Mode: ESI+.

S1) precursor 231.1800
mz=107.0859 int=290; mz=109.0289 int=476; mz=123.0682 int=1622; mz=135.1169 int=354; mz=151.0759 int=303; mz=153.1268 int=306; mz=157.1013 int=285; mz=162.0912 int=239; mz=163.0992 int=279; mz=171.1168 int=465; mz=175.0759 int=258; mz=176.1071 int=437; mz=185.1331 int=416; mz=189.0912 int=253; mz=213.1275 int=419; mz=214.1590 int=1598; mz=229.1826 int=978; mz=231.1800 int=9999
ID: No confident formula. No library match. RT = 535 s

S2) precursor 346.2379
mz=79.0549 int=3820 C6H7+; mz=81.0706 int=7460 C6H9+; mz=91.0547 int=3628 C7H7+; mz=93.0704 int=4902 C7H9+; mz=95.0863 int=2898 C7H11+; mz=96.0814 int=4265 C6H10N+; mz=105.0704 int=5556 C8H9+; mz=119.0859 int=6445 C9H11+; mz=131.0860 int=3691 C10H11+; mz=133.1012 int=3210; mz=143.0856 int=3838 C11H11+; mz=145.1012 int=4113; mz=157.1013 int=4428 C12H13+; mz=283.1692 int=2888; mz=296.2015 int=9740 C20H26NO+ loss of CH6O2; mz=311.1649 int=3264; mz=329.1748 int=4809; mz=346.2383 int=9999 precursor
ID: Ion C21H32NO3+, likely [M+H]+ of C21H31NO3; structure open. (p = 0.79). RT = 543 s

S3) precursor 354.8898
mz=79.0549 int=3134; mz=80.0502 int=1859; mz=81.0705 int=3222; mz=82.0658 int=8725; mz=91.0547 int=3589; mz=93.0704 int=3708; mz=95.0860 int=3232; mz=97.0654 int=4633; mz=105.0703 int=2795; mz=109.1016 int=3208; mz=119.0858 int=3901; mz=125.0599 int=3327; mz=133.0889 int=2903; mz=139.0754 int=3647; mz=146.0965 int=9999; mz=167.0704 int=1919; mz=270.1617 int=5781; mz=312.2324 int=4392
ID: Small ions: 146.0965 C10H12N+, 125.0599 C7H9O2+, 119.0858 C9H11+, 109.1016 C8H13+, 105.0703 C8H9+, 97.0654 C6H9O+, 95.0860 C7H11+, 93.0704 C7H9+, 91.0547 C7H7+, 82.0658 C5H8N+, 81.0705 C6H9+, 80.0502 C5H6N+, 79.0549 C6H7+. Commonly read as 91.0547 (benzyl or tropylium), though other structures fit. No confident formula. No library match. RT = 544 s

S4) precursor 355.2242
mz=79.0549 int=2668 C6H7+; mz=81.0705 int=3044 C6H9+; mz=82.0658 int=9272; mz=91.0548 int=3117 C7H7+; mz=93.0704 int=3615 C7H9+; mz=95.0860 int=2593 C7H11+; mz=97.0653 int=5829 C6H9O+; mz=105.0704 int=2697 C8H9+; mz=109.1016 int=3056 C8H13+; mz=119.0859 int=3186 C9H11+; mz=125.0599 int=3037 C7H9O2+; mz=133.0887 int=2749; mz=139.0754 int=3545 C8H11O2+; mz=146.0965 int=9999; mz=167.0704 int=2273 C9H11O3+; mz=270.1617 int=4223; mz=270.2210 int=1896; mz=312.2322 int=3979
ID: Ion formula probably C16H36O6P+. This spectrum alone may not be enough to confirm it. (p = 0.66). RT = 545 s.
Structure candidates for C16H35O6P [M+H]+, most likely first: CCCCOCCOP(=O)(OCCCC)OCCOCCCC (in silico) (10%); not listed (90%)

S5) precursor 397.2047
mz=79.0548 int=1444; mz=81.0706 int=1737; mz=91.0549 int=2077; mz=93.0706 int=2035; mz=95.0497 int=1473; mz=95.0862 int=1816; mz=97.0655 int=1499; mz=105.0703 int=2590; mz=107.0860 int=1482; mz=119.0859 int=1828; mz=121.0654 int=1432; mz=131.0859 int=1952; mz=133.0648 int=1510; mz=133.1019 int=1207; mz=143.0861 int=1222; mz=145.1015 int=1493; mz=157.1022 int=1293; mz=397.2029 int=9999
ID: Small ions: 157.1022 C12H13+, 143.0861 C11H11+, 131.0859 C10H11+, 121.0654 C8H9O+, 119.0859 C9H11+, 107.0860 C8H11+, 105.0703 C8H9+, 97.0655 C6H9O+, 95.0862 C7H11+, 95.0497 C6H7O+, 93.0706 C7H9+, 91.0549 C7H7+, 81.0706 C6H9+, 79.0548 C6H7+. Commonly read as 91.0549 (benzyl or tropylium), though other structures fit. No confident formula. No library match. RT = 546 s

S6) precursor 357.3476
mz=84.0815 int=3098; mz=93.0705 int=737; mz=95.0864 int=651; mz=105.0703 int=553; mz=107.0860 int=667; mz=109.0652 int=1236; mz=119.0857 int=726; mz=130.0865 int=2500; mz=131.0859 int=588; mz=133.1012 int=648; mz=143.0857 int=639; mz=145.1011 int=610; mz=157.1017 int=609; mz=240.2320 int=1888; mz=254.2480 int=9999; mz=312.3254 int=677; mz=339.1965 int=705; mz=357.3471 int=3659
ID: Formula candidates: C21H45N2O2+ 0.57. Top candidate: [M+H]+ of C21H44N2O2. Under C21H45N2O2+: main product ions: 254.2480 C16H32NO+, 131.0859 C10H11+, 130.0865 C6H12NO2+, 119.0857 C9H11+, 109.0652 C7H9O+, 107.0860 C8H11+, 105.0703 C8H9+, 95.0864 C7H11+, 93.0705 C7H9+, 84.0815 C5H10N+. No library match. RT = 551 s

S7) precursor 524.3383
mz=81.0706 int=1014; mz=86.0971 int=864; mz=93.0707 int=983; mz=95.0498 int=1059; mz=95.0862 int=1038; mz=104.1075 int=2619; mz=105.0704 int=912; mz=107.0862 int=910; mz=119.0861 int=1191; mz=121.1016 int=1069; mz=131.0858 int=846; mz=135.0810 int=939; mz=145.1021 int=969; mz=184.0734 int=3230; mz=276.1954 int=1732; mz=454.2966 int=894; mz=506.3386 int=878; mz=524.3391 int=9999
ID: Small ions: 135.0810 C9H11O+, 131.0858 C10H11+, 121.1016 C9H13+, 119.0861 C9H11+, 107.0862 C8H11+, 105.0704 C8H9+, 104.1075 C5H14NO+, 95.0862 C7H11+, 95.0498 C6H7O+, 93.0707 C7H9+, 86.0971 C5H12N+, 81.0706 C6H9+. Commonly read as 104.1075 (choline), though other structures fit. No confident formula. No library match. RT = 561 s

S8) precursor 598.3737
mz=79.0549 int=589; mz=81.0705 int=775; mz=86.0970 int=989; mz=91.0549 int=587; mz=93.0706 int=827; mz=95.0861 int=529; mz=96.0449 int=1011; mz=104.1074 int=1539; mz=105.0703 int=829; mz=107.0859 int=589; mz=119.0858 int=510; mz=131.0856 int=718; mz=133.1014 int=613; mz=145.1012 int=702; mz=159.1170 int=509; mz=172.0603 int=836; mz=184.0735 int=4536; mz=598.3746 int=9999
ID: Formula candidates: C35H52NO7+ 0.80. Under C35H52NO7+: fragments: 172.0603 C7H10NO4+, 159.1170 C12H15+, 131.0856 C10H11+, 119.0858 C9H11+, 107.0859 C8H11+, 105.0703 C8H9+, 104.1074 C5H14NO+, 96.0449 C5H6NO+, 95.0861 C7H11+, 93.0706 C7H9+, 91.0549 C7H7+, 86.0970 C5H12N+, 81.0705 C6H9+, 79.0549 C6H7+. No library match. RT = 583 s

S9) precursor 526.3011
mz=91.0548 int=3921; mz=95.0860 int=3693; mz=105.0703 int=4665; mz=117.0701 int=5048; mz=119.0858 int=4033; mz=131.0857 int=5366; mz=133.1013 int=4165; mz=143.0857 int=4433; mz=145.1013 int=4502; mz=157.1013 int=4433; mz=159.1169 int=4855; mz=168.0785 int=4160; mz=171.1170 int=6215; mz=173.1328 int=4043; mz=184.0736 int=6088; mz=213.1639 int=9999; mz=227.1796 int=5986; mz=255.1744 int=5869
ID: Formula candidates: C27H44NO9+ 0.87. Under C27H44NO9+: fragments: 255.1744 C18H23O+, 227.1796 C17H23+, 213.1639 C16H21+, 173.1328 C13H17+, 171.1170 C13H15+, 159.1169 C12H15+, 157.1013 C12H13+, 143.0857 C11H11+, 131.0857 C10H11+, 119.0858 C9H11+, 117.0701 C9H9+, 105.0703 C8H9+, 95.0860 C7H11+, 91.0548 C7H7+. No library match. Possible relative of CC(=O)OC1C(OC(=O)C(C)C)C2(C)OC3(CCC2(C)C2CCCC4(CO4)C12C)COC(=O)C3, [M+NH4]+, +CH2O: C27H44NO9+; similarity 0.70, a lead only. RT = 584 s

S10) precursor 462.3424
mz=86.0970 int=390; mz=104.1075 int=9896 C5H14NO+; mz=132.1021 int=2212 C6H14NO2+; mz=178.1076 int=713 C7H16NO4+; mz=462.3433 int=9999 precursor
ID: [M+H]+ of C24H47NO7; a weak lead is LDGCC 14:0, CCCCCCCCCCCCCC(=O)OCC(O)COC(OCC[N+](C)(C)C)C(=O)[O-] or something close to it. (p = 0.66). RT = 585 s.
Structure candidates for C24H47NO7 [M+H]+, most likely first: LDGCC 14:0, CCCCCCCCCCCCCC(=O)OCC(O)COC(OCC[N+](C)(C)C)C(=O)[O-] (44%); not listed (56%)

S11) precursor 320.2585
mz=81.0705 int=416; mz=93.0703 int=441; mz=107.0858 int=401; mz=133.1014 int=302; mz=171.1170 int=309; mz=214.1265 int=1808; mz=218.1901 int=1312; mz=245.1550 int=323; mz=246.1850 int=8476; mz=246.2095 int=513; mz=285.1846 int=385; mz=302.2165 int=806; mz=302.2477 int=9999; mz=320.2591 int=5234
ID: The ion is C20H34NO2+. RT = 612 s

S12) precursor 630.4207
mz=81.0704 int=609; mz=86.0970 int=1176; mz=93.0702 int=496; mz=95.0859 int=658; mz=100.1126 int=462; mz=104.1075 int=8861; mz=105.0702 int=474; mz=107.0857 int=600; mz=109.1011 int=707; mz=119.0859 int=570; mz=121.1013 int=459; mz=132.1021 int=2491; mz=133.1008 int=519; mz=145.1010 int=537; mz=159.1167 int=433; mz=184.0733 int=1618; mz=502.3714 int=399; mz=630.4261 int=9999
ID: Small ions: 132.1021 C6H14NO2+, 121.1013 C9H13+, 119.0859 C9H11+, 109.1011 C8H13+, 107.0857 C8H11+, 105.0702 C8H9+, 104.1075 C5H14NO+, 100.1126 C6H14N+, 95.0859 C7H11+, 93.0702 C7H9+, 86.0970 C5H12N+, 81.0704 C6H9+. Commonly read as 104.1075 (choline), though other structures fit. No confident formula. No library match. RT = 624 s

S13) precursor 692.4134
mz=86.0970 int=1371 C5H12N+; mz=104.1074 int=1196 C5H14NO+; mz=125.0000 int=652 C2H6O4P+; mz=184.0734 int=9999 C5H15NO4P+; mz=692.4156 int=1221 precursor
ID: Ion C34H63NO11P+, likely [M+H]+ of C34H62NO11P; structure open. (p = 0.88). RT = 627 s

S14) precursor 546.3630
mz=81.0707 int=1083 C6H9+; mz=93.0704 int=1041 C7H9+; mz=95.0860 int=1249 C7H11+; mz=98.0606 int=737 C5H8NO+; mz=102.0555 int=929 C4H8NO2+; mz=107.0860 int=748 C8H11+; mz=109.1015 int=911 C8H13+; mz=116.0710 int=2583 C5H10NO2+; mz=121.1015 int=767 C9H13+; mz=130.0501 int=6025 C5H8NO3+; mz=133.1012 int=745; mz=134.0813 int=6547 C5H12NO3+; mz=144.0657 int=9999 C6H10NO3+; mz=156.1384 int=4321 C9H18NO+; mz=162.0763 int=906 C6H12NO4+; mz=184.0735 int=741; mz=190.0711 int=8007 C7H12NO5+; mz=546.3654 int=6201 precursor
ID: Ion formula probably C28H52NO9+. (p = 0.51). RT = 630 s

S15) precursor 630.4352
mz=81.0705 int=231 C6H9+; mz=93.0704 int=175 C7H9+; mz=95.0861 int=250 C7H11+; mz=104.1074 int=1106 C5H14NO+; mz=105.0704 int=188 C8H9+; mz=132.1023 int=232 C6H14NO2+; mz=144.0659 int=244 C6H10NO3+; mz=184.0734 int=287 C10H11NNaO+; mz=190.0717 int=173 C7H12NO5+; mz=234.0738 int=1700 C10H13NNaO4+; mz=236.1487 int=218; mz=447.3043 int=186; mz=471.3814 int=972 C29H52NaO3+; mz=558.3794 int=433; mz=580.4005 int=219; mz=594.3572 int=556; mz=598.4083 int=3972 C34H57NNaO6+ loss of CH4O; mz=630.4338 int=9999 precursor
ID: Ion formula probably C35H61NNaO7+. This scan alone may not settle the call. (p = 0.78). RT = 635 s

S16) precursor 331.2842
mz=81.0706 int=7919 C6H9+; mz=83.0862 int=4897 C6H11+; mz=85.1019 int=4863 C6H13+; mz=93.0703 int=1865 C7H9+; mz=95.0861 int=9999 C7H11+; mz=97.1017 int=2544 C7H13+; mz=105.0702 int=1828 C8H9+; mz=107.0861 int=1861 C8H11+; mz=109.1016 int=6293 C8H13+; mz=119.0858 int=2239 C9H11+; mz=121.1018 int=2319 C9H13+; mz=123.1172 int=6215 C9H15+; mz=133.1013 int=2036; mz=147.1170 int=1699 C11H15+; mz=157.1017 int=1821; mz=239.2375 int=1958 C16H31O+ loss of C3H8O3; mz=313.2172 int=2026; mz=313.2734 int=8271
ID: Likely the lipid MG 16:0 (C19H38O4, [M+H]+). (p = 0.70). RT = 636 s

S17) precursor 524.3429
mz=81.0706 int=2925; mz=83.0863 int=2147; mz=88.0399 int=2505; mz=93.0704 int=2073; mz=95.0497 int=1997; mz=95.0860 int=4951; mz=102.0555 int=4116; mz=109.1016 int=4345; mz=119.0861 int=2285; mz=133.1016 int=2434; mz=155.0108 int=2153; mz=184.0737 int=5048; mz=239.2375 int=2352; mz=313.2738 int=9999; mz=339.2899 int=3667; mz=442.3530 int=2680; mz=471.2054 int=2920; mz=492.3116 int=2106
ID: Small ions: 119.0861 C9H11+, 109.1016 C8H13+, 102.0555 C4H8NO2+, 95.0860 C7H11+, 95.0497 C6H7O+, 93.0704 C7H9+, 88.0399 C3H6NO2+, 83.0863 C6H11+, 81.0706 C6H9+. No confident formula. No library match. RT = 639 s

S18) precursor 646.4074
mz=86.0970 int=1452 C5H12N+; mz=89.0603 int=333; mz=104.1075 int=1141 C5H14NO+; mz=125.0002 int=566 C2H6O4P+; mz=184.0734 int=9999 C5H15NO4P+
ID: Ion formula probably C33H61NO9P+. RT = 643 s

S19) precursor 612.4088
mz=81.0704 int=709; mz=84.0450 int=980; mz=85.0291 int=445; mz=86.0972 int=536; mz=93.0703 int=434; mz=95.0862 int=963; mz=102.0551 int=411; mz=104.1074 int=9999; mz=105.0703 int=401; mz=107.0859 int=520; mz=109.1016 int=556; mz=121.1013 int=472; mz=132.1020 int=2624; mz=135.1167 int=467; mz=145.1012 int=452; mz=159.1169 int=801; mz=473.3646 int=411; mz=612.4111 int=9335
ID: Small ions: 159.1169 C12H15+, 132.1020 C6H14NO2+, 109.1016 C8H13+, 107.0859 C8H11+, 104.1074 C5H14NO+, 95.0862 C7H11+, 86.0972 C5H12N+, 84.0450 C4H6NO+, 81.0704 C6H9+. Commonly read as 104.1074 (choline), though other structures fit. Formula candidates: C33H58NO9+ 0.20. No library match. RT = 660 s

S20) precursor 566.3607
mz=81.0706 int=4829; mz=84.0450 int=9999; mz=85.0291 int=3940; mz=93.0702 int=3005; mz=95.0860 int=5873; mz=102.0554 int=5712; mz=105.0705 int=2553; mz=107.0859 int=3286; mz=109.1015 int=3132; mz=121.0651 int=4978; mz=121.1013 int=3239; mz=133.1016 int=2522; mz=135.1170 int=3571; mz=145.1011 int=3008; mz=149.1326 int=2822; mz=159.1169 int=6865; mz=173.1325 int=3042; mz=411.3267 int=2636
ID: Formula candidates: C31H53NO6P+ 0.77. Top candidate: [M+H]+ of C31H52NO6P. Under C31H53NO6P+: peaks explained: 411.3267 C28H43O2+, 173.1325 C13H17+, 159.1169 C12H15+, 149.1326 C11H17+, 135.1170 C10H15+, 121.1013 C9H13+, 121.0651 C8H9O+, 109.1015 C8H13+, 107.0859 C8H11+, 105.0705 C8H9+, 102.0554 C4H8NO2+, 95.0860 C7H11+, 93.0702 C7H9+, 85.0291 C4H5O2+, 84.0450 C4H6NO+, 81.0706 C6H9+. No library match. RT = 663 s

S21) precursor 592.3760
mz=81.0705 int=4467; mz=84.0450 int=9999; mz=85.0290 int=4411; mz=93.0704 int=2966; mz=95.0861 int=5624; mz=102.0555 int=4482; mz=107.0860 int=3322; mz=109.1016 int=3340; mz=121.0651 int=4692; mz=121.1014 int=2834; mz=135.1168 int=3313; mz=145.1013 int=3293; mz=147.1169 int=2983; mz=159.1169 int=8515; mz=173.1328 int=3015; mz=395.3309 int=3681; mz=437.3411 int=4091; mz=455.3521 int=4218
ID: Formula candidates: C33H55NO6P+ 0.62. Under C33H55NO6P+: fragment formulas: 437.3411 C23H50O5P+, 173.1328 C13H17+, 159.1169 C12H15+, 147.1169 C11H15+, 135.1168 C10H15+, 121.1014 C9H13+, 121.0651 C8H9O+, 109.1016 C8H13+, 107.0860 C8H11+, 102.0555 C4H8NO2+, 95.0861 C7H11+, 93.0704 C7H9+, 85.0290 C4H5O2+, 84.0450 C4H6NO+, 81.0705 C6H9+. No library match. RT = 667 s

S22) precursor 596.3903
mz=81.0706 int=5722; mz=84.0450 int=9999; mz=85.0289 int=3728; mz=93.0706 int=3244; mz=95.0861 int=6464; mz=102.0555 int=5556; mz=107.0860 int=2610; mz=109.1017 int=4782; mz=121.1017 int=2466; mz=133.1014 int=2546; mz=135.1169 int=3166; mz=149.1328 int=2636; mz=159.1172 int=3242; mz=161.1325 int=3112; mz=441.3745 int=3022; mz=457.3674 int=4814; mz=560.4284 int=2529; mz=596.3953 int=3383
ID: Formula candidates: C31H54N3O8+ 0.57. Top candidate: [M+H]+ of C31H53N3O8. Under C31H54N3O8+: fragments: 441.3745 C30H49O2+, 161.1325 C12H17+, 159.1172 C12H15+, 149.1328 C11H17+, 135.1169 C10H15+, 121.1017 C9H13+, 109.1017 C8H13+, 107.0860 C8H11+, 102.0555 C4H8NO2+, 95.0861 C7H11+, 93.0706 C7H9+, 85.0289 C4H5O2+, 84.0450 C4H6NO+, 81.0706 C6H9+. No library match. RT = 677 s

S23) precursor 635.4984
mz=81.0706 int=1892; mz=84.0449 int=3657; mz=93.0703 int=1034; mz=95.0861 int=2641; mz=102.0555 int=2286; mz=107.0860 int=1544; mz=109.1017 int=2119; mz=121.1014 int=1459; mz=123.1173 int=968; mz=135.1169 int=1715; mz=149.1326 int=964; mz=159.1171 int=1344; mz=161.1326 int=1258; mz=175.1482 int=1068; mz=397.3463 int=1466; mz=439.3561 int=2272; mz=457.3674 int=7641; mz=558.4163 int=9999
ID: Small ions: 161.1326 C12H17+, 159.1171 C12H15+, 149.1326 C11H17+, 135.1169 C10H15+, 123.1173 C9H15+, 121.1014 C9H13+, 109.1017 C8H13+, 107.0860 C8H11+, 102.0555 C4H8NO2+, 95.0861 C7H11+, 93.0703 C7H9+, 84.0449 C4H6NO+, 81.0706 C6H9+. Commonly read as 84.0449 (glutamate or glutamine fragment), though other structures fit. No confident formula. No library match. RT = 701 s

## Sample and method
Source given for the study: environmental samples
Acquired on: Q Exactive
Preparation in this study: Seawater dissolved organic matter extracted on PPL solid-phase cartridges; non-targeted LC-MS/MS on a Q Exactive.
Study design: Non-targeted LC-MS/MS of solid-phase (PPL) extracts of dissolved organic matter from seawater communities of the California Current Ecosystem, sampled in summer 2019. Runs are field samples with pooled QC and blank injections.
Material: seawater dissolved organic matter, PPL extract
Extract: PPL solid-phase extraction
Setting: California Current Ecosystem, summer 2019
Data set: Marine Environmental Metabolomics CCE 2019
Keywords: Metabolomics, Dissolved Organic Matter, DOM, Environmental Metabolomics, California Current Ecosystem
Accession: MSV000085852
